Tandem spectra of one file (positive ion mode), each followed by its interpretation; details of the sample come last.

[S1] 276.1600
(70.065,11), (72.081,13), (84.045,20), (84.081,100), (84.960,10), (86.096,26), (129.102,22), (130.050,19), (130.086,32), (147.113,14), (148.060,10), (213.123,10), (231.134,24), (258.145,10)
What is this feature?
Best ion formula, uncertain: C16H22NO3+. Estimated probability 0.79. Retention time: 17 s.
Annotated peaks: 70.065 = C4H8N+ | 72.081 = C4H10N+ | 84.045 = C4H6NO+ (loss of C12H16O2) | 84.081 = C5H10N+ (loss of C11H12O3) | 86.096 = C5H12N+ (loss of C11H10O3) | 130.050 = C5H8NO3+ (loss of C11H14) | 130.086 = C6H12NO2+ (loss of C10H10O)

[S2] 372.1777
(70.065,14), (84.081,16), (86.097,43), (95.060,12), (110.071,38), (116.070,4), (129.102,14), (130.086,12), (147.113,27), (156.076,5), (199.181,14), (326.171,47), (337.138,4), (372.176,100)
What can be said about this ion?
Ranked ion formulas (unconfirmed): C17H30N3O2S2+ (score 0.31, explains 91%); C16H26N3O7+ (score 0.26, explains 94%). By mass alone: 156.076 C6H10N3O2+, 116.070 C5H10NO2+, 95.060 C5H7N2+, 86.097 C5H12N+, 84.081 C5H10N+, 70.065 C4H8N+. Often a marker: 86.097 (leucine or isoleucine immonium), 84.081 (lysine or pipecolate immonium), 70.065 (proline immonium); isomers are possible. Retention time: 30 s.

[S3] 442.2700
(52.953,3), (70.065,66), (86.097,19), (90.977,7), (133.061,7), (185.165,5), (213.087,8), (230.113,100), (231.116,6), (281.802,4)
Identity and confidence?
Best ion formula, uncertain: C25H36N3O4+. This spectrum alone may not be enough to confirm it. Estimated probability 0.68. Retention time: 54 s.
Annotated peaks: 70.065 = C4H8N+ | 86.097 = C5H12N+ | 133.061 = C4H9N2O3+ | 185.165 = C10H21N2O+ | 213.087 = C9H13N2O4+ | 230.113 = C9H16N3O4+

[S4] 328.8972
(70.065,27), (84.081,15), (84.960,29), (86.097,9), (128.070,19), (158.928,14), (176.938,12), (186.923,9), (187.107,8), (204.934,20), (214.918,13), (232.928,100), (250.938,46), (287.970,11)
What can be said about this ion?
Likely inorganic or metal-containing ion. Estimated probability 0.80. Retention time: 16 s.

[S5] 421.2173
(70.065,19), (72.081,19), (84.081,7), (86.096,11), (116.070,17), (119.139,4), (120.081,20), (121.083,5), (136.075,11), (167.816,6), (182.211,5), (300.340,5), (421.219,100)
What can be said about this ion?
Ranked ion formulas (unconfirmed): C18H33N2O9+ (score 0.28, explains 70%). By mass alone: 120.081 C8H10N+, 116.070 C5H10NO2+, 86.096 C5H12N+, 84.081 C5H10N+, 72.081 C4H10N+, 70.065 C4H8N+. Often a marker: 120.081 (phenylalanine immonium), 86.096 (leucine or isoleucine immonium), 84.081 (lysine or pipecolate immonium); isomers are possible. Retention time: 92 s.

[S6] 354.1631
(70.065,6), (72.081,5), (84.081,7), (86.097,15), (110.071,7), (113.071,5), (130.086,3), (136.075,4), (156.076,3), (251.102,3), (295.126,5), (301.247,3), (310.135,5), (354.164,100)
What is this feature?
By mass alone: 156.076 C6H10N3O2+, 113.071 C5H9N2O+, 86.097 C5H12N+, 84.081 C5H10N+, 72.081 C4H10N+, 70.065 C4H8N+. Often a marker: 86.097 (leucine or isoleucine immonium), 84.081 (lysine or pipecolate immonium), 70.065 (proline immonium); isomers are possible. Retention time: 27 s.

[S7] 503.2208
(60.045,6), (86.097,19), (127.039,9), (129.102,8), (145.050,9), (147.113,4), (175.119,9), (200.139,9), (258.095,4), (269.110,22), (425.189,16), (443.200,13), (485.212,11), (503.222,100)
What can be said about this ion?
Mass differences fit H2O to 485.212, C2H4O2 to 443.200. By mass alone: 147.113 C6H15N2O2+, 86.097 C5H12N+, 60.045 C2H6NO+. Often a marker: 86.097 (leucine or isoleucine immonium); isomers are possible. Retention time: 23 s.

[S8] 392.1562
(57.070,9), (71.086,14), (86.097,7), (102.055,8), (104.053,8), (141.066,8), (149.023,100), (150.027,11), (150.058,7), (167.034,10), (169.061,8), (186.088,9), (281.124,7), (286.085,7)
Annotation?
Ranked ion formulas (unconfirmed): C17H22N5O6+ (score 0.22, explains 87%). By mass alone: 141.066 C6H9N2O2+, 102.055 C4H8NO2+, 86.097 C5H12N+, 71.086 C5H11+, 57.070 C4H9+. Retention time: 30 s.

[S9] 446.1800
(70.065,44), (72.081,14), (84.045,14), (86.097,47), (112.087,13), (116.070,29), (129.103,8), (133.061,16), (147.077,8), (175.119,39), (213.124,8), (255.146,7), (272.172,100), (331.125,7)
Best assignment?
By mass alone: 129.103 C6H13N2O+, 116.070 C5H10NO2+, 86.097 C5H12N+, 84.045 C4H6NO+, 72.081 C4H10N+, 70.065 C4H8N+. Often a marker: 86.097 (leucine or isoleucine immonium), 70.065 (proline immonium); isomers are possible. Retention time: 34 s.

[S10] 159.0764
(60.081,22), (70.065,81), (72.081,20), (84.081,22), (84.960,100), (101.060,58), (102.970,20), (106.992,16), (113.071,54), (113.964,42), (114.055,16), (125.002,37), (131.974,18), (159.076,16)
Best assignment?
Likely formula C6H10N2O3 ([M+H]+, ion C6H11N2O3+). Much of the strong signal is not assigned to this ion. Retention time: 18 s.

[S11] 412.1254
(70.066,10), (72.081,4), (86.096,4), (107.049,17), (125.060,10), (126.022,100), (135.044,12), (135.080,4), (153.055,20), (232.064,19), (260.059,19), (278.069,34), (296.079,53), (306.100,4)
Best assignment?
Ranked ion formulas (unconfirmed): C15H26NO10S+ (score 0.32, explains 100%). Mass differences fit C6H12O6 to 232.064. By mass alone: 70.066 C4H8N+. Retention time: 93 s.

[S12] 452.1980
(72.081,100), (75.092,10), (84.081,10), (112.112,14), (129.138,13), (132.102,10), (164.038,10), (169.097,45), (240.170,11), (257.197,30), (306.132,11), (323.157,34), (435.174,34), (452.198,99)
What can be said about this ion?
Best ion formula, uncertain: C17H34N5O5S2+. This ion alone may not settle the call. Estimated probability 0.83. Retention time: 25 s.
Annotated peaks: 72.081 = C4H10N+ | 75.092 = C3H11N2+ | 84.081 = C5H10N+ | 112.112 = C7H14N+ | 129.138 = C7H17N2+ | 132.102 = C6H14NO2+ | 164.038 = C5H10NO3S+ | 169.097 = C8H13N2O2+ | 240.170 = C12H22N3O2+ | 257.197 = C12H25N4O2+ (loss of C5H9NO3S2) | 323.157 = C12H27N4O2S2+ (loss of C5H7NO3) | 435.174 = C17H31N4O5S2+ (loss of NH3) | 452.198 = C17H34N5O5S2+ precursor

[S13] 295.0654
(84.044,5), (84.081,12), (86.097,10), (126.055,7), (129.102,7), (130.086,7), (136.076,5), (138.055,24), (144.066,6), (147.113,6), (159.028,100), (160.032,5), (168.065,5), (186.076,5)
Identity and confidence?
By mass alone: 144.066 C6H10NO3+, 86.097 C5H12N+, 84.081 C5H10N+. Retention time: 23 s.

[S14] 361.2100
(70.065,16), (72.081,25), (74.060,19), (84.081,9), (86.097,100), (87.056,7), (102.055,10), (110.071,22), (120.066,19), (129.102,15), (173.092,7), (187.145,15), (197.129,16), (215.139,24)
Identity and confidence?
Tentatively Leu-Gln-Thr, CC(C)CC(N)C(=O)NC(CCC(N)=O)C(=O)NC(C(=O)O)C(C)O or a related isomer (C15H28N4O6, [M+H]+). Estimated probability 0.52. Retention time: 36 s.
Annotated peaks: 70.065 = C4H8N+ | 72.081 = C4H10N+ | 74.060 = C3H8NO+ | 84.081 = C5H10N+ | 86.097 = C5H12N+ | 87.056 = C3H7N2O+ | 102.055 = C4H8NO2+ | 110.071 = C5H8N3+ | 120.066 = C4H10NO3+ | 129.102 = C6H13N2O+ | 173.092 = C7H13N2O3+ (loss of C8H16N2O3) | 187.145 = C9H19N2O2+ (loss of C6H10N2O4) | 197.129 = C10H17N2O2+ (loss of C5H12N2O4) | 215.139 = C10H19N2O3+ (loss of C5H10N2O3)
Ranked candidates for C15H28N4O6 [M+H]+: Leu-Gln-Thr, CC(C)CC(N)C(=O)NC(CCC(N)=O)C(=O)NC(C(=O)O)C(C)O (0.33) | Leu-Thr-Gln, CC(C)CC(N)C(=O)NC(C(=O)NC(CCC(N)=O)C(=O)O)C(C)O (0.05) | Ile-Gln-Thr, CCC(C)C(N)C(=O)NC(CCC(N)=O)C(=O)NC(C(=O)O)C(C)O (0.05) | something else (0.57)

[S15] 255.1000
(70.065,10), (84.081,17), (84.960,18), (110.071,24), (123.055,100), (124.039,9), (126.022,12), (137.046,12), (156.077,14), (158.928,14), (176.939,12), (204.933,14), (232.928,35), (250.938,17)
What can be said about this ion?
By mass alone: 84.081 C5H10N+, 70.065 C4H8N+. Often a marker: 84.081 (lysine or pipecolate immonium); isomers are possible. Retention time: 19 s.

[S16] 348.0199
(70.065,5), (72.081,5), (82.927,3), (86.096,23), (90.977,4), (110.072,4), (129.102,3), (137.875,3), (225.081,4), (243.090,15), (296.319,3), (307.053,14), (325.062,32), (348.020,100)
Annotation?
Composition C11H11N5NaO3S2+; not identified further. This ion alone may not settle the call. Retention time: 84 s.

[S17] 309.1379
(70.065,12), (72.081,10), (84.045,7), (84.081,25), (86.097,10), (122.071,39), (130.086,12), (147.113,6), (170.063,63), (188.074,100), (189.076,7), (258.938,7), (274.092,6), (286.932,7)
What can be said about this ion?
[M]+ of C14H21N4O2S; best candidate, uncertain: Cc1ncc(C[n+]2c(CCO)sc(CCO)c2C)c(N)n1. Class: Diazines. Estimated probability 0.53. Retention time: 17 s.
Annotated peaks: 70.065 = C4H8N+ | 72.081 = C4H10N+ | 84.045 = C4H6NO+ | 84.081 = C5H10N+ | 86.097 = C5H12N+ | 122.071 = C6H8N3+ (loss of C8H13NO2S) | 130.086 = C6H12NO2+ (loss of C8H9N3S) | 147.113 = C6H15N2O2+ (loss of C8H6N2S) | 170.063 = C8H12NOS+ (loss of C6H9N3O) | 188.074 = C8H14NO2S+ (loss of C6H7N3)
Ranked candidates for C14H21N4O2S [M]+: Cc1ncc(C[n+]2c(CCO)sc(CCO)c2C)c(N)n1 (0.53) | Cc1ncc(C[n+]2c(C(C)O)sc(CCO)c2C)c(N)n1 (0.03) | something else (0.44)

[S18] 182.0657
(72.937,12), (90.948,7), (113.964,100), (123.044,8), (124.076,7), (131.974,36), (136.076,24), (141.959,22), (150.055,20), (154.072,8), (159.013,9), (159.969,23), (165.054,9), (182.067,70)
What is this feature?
Best ion formula, uncertain: C6H8N5O2+. This spectrum alone may not be enough to confirm it. Much of the strong signal is not assigned to this ion. Retention time: 27 s.

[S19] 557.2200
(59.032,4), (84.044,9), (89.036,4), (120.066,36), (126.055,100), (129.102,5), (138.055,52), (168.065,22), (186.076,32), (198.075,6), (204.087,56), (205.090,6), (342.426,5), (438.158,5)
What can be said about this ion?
By mass alone: 120.066 C4H10NO3+, 84.044 C4H6NO+. Retention time: 26 s.

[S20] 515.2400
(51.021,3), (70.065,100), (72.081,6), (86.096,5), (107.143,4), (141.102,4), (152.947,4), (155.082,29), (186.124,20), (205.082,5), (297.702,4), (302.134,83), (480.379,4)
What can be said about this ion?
By mass alone: 86.096 C5H12N+, 72.081 C4H10N+, 70.065 C4H8N+. Often a marker: 70.065 (proline immonium); isomers are possible. Retention time: 42 s.

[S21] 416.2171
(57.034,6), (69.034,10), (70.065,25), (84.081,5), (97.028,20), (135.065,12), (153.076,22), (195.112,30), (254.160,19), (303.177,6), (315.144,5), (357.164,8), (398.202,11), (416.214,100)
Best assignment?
By mass alone: 84.081 C5H10N+, 70.065 C4H8N+, 69.034 C4H5O+, 57.034 C3H5O+. Often a marker: 84.081 (lysine or pipecolate immonium), 70.065 (proline immonium); isomers are possible. Retention time: 26 s.

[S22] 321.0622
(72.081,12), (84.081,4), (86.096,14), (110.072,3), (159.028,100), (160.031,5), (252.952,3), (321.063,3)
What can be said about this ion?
[M+Na]+ of C11H14N4O4S; best candidate, uncertain: 5'-Methylthioinosine, CSCC1OC(n2cnc3c(=O)[nH]cnc32)C(O)C1O. Estimated probability 0.53. Retention time: 80 s.
Annotated peaks: 72.081 = C4H10N+ | 86.096 = C5H12N+ | 159.028 = C5H4N4NaO+ (loss of C6H10O3S) | 321.063 = C11H14N4NaO4S+ precursor
Ranked candidates for C11H14N4O4S [M+Na]+: 5'-Methylthioinosine, CSCC1OC(n2cnc3c(=O)[nH]cnc32)C(O)C1O (0.53) | CC1(n2cnc3c(=O)[nH]cnc32)OC(CO)C(O)C1S (0.05) | CSC1OC(Cn2cnc3c(=O)[nH]cnc32)C(O)C1O (0.04) | something else (0.38)

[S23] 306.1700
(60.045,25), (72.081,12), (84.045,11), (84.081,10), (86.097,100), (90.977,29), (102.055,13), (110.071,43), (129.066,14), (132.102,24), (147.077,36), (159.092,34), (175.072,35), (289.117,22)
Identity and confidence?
Best ion formula, uncertain: C18H20N5+. This spectrum alone may not be enough to confirm it. Much of the strong signal is not assigned to this ion. Retention time: 42 s.

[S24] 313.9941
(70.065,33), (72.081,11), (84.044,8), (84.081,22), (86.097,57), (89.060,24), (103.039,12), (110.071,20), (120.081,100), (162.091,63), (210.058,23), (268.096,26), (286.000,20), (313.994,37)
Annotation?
Ranked ion formulas (unconfirmed): C13H14BrClNO+ (score 0.22, explains 54%); C11H13BrN3OS+ (score 0.11, explains 62%). Mass differences fit CO to 286.000. By mass alone: 103.039 C4H7O3+, 89.060 C4H9O2+, 86.097 C5H12N+, 84.081 C5H10N+, 84.044 C4H6NO+, 72.081 C4H10N+, 70.065 C4H8N+. Often a marker: 89.060 (polyethylene glycol unit), 86.097 (leucine or isoleucine immonium), 84.081 (lysine or pipecolate immonium); isomers are possible. Retention time: 94 s.

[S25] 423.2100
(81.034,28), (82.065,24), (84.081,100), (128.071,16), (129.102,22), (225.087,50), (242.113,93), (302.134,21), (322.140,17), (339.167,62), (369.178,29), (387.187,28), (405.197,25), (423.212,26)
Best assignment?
Likely formula C16H30N4O9 ([M+H]+, ion C16H31N4O9+). Class: Carboxylic acids and derivatives. Estimated probability 0.87. Retention time: 16 s.
Annotated peaks: 81.034 = C5H5O+ | 82.065 = C5H8N+ | 84.081 = C5H10N+ | 128.071 = C6H10NO2+ | 129.102 = C6H13N2O+ | 225.087 = C10H13N2O4+ (loss of C6H18N2O5) | 242.113 = C10H16N3O4+ (loss of C6H15NO5) | 302.134 = C12H20N3O6+ (loss of C4H11NO3) | 322.140 = C15H20N3O5+ (loss of CH11NO4) | 369.178 = C16H25N4O6+ (loss of 3 H2O) | 387.187 = C16H27N4O7+ (loss of 2 H2O) | 405.197 = C16H29N4O8+ (loss of H2O) | 423.212 = C16H31N4O9+ precursor
Ranked candidates for C16H30N4O9 [M+H]+: NC(=O)CC(NC(=O)C(N)CCCCNCC(=O)C(O)C(O)C(O)CO)C(=O)O (in silico) (0.17) | something else (0.83)

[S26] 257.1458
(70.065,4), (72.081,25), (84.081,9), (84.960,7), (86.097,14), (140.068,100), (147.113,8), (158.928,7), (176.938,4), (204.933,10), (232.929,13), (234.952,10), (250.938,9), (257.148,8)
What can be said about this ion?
Best ion formula, uncertain: C10H22N2NaO4+. This spectrum alone may not be enough to confirm it. Estimated probability 0.72. Retention time: 82 s.
Annotated peaks: 72.081 = C4H10N+ (loss of C6H12NNaO4) | 84.081 = C5H10N+ (loss of C5H12NNaO4) | 86.097 = C5H12N+ (loss of C5H10NNaO4) | 140.068 = C5H11NNaO2+ (loss of C5H11NO2) | 147.113 = C6H15N2O2+ (loss of C4H7NaO2) | 257.148 = C10H22N2NaO4+ precursor

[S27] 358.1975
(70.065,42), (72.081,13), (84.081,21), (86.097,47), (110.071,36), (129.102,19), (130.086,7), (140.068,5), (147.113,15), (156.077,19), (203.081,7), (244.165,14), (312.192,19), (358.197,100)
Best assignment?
Likely formula C16H27N3O6 ([M+H]+, ion C16H28N3O6+). Estimated probability 0.87. Retention time: 29 s.
Annotated peaks: 70.065 = C4H8N+ | 72.081 = C4H10N+ | 84.081 = C5H10N+ | 86.097 = C5H12N+ | 110.071 = C5H8N3+ | 129.102 = C6H13N2O+ | 130.086 = C6H12NO2+ | 147.113 = C6H15N2O2+ | 156.077 = C6H10N3O2+ | 244.165 = C11H22N3O3+ (loss of C5H6O3) | 312.192 = C15H26N3O4+ (loss of CH2O2) | 358.197 = C16H28N3O6+ precursor

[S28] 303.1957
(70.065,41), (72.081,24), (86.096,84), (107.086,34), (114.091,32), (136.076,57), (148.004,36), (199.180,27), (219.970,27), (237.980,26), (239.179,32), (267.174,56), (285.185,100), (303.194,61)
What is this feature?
Mass differences fit H2O to 285.185, 2 H2O to 267.174, CH2O2 + H2O to 239.179. By mass alone: 107.086 C8H11+, 86.096 C5H12N+, 72.081 C4H10N+, 70.065 C4H8N+. Often a marker: 86.096 (leucine or isoleucine immonium), 70.065 (proline immonium); isomers are possible. Retention time: 93 s.

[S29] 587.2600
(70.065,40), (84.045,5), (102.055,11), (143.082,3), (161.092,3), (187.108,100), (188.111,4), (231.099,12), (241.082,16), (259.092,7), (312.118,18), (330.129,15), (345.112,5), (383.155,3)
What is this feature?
By mass alone: 102.055 C4H8NO2+, 70.065 C4H8N+. Often a marker: 70.065 (proline immonium); isomers are possible. Retention time: 33 s.

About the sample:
Organism or sample type: Mus musculus
Acquired on: Q Exactive
Preparation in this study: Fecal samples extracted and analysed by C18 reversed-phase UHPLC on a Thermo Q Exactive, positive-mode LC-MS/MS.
Latitude and longitude as deposited: 42.06 N, 87.67 W
Treatment: control (no sleep disruption)
Strain: C57BL/6N
Time: before sleep disruption
Material: feces
Medium: high-fat diet
Method: C18 RP UHPLC, Q Exactive, positive mode
Project: ONR MouseStudy
Tags: Sleep Disruption
